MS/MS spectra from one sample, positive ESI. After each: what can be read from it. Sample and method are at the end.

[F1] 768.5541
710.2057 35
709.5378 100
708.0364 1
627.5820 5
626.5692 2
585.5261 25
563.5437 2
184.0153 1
Tentative composition C41H80NNaO8P+. A better scan would help confirm this. Elutes at 19.6 min.

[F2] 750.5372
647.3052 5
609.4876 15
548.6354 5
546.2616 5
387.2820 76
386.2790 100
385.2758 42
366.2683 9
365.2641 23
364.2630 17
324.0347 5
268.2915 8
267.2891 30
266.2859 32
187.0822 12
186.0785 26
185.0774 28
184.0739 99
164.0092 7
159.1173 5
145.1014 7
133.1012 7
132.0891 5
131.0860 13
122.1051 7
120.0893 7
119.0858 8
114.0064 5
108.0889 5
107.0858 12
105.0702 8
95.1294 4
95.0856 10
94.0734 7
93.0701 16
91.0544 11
Small ions: 145.1014 C11H13+, 133.1012 C10H13+, 131.0860 C10H11+, 119.0858 C9H11+, 107.0858 C8H11+, 105.0702 C8H9+, 95.0856 C7H11+, 93.0701 C7H9+, 91.0544 C7H7+. No formula scored well. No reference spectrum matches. Elutes at 19.8 min.

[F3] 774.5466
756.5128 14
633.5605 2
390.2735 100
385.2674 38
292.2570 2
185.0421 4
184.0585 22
Tentative composition C45H77NO7P+. Elutes at 19.9 min.

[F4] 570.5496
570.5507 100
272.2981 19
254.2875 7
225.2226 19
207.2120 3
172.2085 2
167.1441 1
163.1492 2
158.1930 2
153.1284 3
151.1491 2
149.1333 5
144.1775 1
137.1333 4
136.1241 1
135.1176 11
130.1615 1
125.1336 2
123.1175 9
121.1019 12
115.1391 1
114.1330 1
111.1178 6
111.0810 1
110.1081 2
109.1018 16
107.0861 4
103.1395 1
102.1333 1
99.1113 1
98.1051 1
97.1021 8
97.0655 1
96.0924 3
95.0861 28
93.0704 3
Small ions: 163.1492 C12H19+, 153.1284 C10H17O+, 151.1491 C11H19+, 149.1333 C11H17+, 137.1333 C10H17+, 135.1176 C10H15+, 125.1336 C9H17+, 123.1175 C9H15+, 121.1019 C9H13+, 111.1178 C8H15+, 109.1018 C8H13+, 107.0861 C8H11+, 97.1021 C7H13+, 95.0861 C7H11+, 93.0704 C7H9+. No formula scored well. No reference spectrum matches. Elutes at 20.0 min.

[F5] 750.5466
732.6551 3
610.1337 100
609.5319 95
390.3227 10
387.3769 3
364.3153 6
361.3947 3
Tentative composition C43H77NO7P+. A better scan would help confirm this. Elutes at 20.1 min.

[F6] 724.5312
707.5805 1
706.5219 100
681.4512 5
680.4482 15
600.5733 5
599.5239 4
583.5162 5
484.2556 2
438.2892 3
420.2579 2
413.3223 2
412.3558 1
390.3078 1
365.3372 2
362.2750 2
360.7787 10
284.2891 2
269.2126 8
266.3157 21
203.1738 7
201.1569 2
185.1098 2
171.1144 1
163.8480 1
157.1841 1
A weak lead: PE O-36:5, C41H74NO7P, [M+H]+. A better scan would help confirm this. (p = 0.54). Elutes at 20.2 min.
Assigned peaks: 269.2126 C16H29O3+; 600.5733 C40H74NO2+ (CHO5P lost); 706.5219 C41H73NO6P+ (H2O lost)

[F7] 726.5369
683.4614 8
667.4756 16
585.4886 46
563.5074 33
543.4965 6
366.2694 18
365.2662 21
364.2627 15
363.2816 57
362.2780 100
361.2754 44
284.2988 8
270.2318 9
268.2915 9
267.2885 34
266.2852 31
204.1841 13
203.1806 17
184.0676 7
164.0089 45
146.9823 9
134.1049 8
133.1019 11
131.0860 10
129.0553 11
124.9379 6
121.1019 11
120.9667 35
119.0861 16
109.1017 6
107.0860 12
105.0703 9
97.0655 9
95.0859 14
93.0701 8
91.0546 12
Tentative composition C41H75NO7P+. What was isolated is the M+2 isotope of that ion. (p = 0.82). Elutes at 20.3 min.

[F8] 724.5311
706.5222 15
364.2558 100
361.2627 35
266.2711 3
Tentative composition C41H75NO7P+. Likely class: Glycerophospholipids. (p = 0.89). Elutes at 20.4 min.
Assigned peaks: 361.2627 C22H35NO3+•; 706.5222 C41H73NO6P+ (H2O lost)

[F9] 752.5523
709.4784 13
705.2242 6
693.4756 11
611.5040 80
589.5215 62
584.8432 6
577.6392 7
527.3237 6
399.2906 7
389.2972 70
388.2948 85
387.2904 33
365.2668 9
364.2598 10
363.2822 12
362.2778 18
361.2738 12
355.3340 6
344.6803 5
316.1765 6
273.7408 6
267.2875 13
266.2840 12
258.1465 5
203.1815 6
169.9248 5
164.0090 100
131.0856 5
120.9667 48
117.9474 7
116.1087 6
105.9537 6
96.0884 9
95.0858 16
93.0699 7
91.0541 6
Small ions: 131.0856 C10H11+, 95.0858 C7H11+, 93.0699 C7H9+, 91.0541 C7H7+. No formula scored well. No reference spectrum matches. Elutes at 20.4 min.

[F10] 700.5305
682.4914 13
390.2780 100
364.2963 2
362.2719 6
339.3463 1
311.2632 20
Probably PE O-34:3, C39H74NO7P, as [M+H]+. (p = 0.82). Elutes at 20.4 min.
Assigned peaks: 311.2632 C22H33N+•; 362.2719 C22H36NO3+; 390.2780 C20H41NO4P+

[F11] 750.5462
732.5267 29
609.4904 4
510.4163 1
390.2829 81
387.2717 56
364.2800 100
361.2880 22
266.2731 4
Tentative composition C43H77NO7P+. Elutes at 20.5 min.

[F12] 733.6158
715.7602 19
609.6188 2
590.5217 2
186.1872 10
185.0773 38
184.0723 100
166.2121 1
Tentative composition C41H84N2O6P+. What was isolated is the M+2 isotope of that ion. Elutes at 20.6 min.

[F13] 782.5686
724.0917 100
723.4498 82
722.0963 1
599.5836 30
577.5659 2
The ion is C42H82NNaO8P+. A better scan would help confirm this. Much of the strong signal is not assigned to this ion. Elutes at 20.6 min.

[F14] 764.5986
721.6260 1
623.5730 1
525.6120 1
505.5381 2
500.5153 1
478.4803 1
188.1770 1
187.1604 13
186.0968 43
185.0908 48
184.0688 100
Tentative composition C45H83NO6P+. Much of the strong signal is not assigned to this ion. Elutes at 20.7 min.

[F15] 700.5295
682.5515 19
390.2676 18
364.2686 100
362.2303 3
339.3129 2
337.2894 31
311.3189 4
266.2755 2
Tentative composition C39H75NO7P+. A better scan would help confirm this. Elutes at 20.7 min.

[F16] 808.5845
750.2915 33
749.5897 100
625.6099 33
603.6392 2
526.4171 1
The ion is C44H84NNaO8P+. A better scan would help confirm this. Elutes at 20.7 min.

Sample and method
Organism or sample type: Homo sapiens
Acquired on: LTQ Orbitrap Velos
Material: cells
Treatment: viral protein NSP11 plasmid
Strain: HEK293T
Time: 48 h
Data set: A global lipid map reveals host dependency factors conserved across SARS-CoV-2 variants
